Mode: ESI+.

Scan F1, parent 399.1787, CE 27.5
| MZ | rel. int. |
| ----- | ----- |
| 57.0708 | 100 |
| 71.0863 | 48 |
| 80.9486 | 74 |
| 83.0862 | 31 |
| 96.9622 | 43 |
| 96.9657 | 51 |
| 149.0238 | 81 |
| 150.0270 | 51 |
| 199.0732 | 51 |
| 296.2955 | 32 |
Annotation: [M+K]+ of C18H32O7, probably Tributyl citrate, CCCCOC(=O)CC(O)(CC(=O)OCCCC)C(=O)OCCCC. Class: Carboxylic acids and derivatives. Another ion of the same compound would help confirm this. Estimated probability 0.77. Elutes at 148 s.
Fragment ions: 199.0732 = C8H16KO3+; 149.0238 = C8H5O3+; 83.0862 = C6H11+; 71.0863 = C5H11+; 57.0708 = C4H9+ (*CCCC)

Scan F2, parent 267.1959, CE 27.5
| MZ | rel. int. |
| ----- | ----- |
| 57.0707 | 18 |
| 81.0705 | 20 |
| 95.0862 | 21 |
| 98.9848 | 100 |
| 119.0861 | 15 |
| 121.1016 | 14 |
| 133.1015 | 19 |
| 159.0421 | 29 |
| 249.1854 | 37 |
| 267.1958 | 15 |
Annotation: Ion formula C16H27O3+; adduct and structure open. Estimated probability 0.96. Elutes at 149 s.
Fragment ions: 267.1958 = C16H27O3+ precursor; 249.1854 = C16H25O2+ (H2O lost); 133.1015 = C10H13+; 119.0861 = C9H11+; 95.0862 = C7H11+; 81.0705 = C6H9+; 57.0707 = C4H9+

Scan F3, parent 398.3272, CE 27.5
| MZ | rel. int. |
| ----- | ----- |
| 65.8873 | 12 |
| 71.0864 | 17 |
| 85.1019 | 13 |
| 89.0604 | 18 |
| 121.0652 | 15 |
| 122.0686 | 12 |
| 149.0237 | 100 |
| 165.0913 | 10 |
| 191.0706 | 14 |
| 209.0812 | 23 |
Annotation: C23H44NO4+; most likely C23H40O4 as [M+NH4]+. No structure assigned. The spectrum may be mixed. Elutes at 149 s.

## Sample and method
Source: Homo sapiens
Mass spectrometer: Thermo Q Exactive Orbitrap
Preparation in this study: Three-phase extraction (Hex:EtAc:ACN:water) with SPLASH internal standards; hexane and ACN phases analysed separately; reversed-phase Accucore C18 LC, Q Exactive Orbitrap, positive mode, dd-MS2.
Clinical group: healthy
Material: adipose tissue
Extract: hexane phase (neutral lipids)
Run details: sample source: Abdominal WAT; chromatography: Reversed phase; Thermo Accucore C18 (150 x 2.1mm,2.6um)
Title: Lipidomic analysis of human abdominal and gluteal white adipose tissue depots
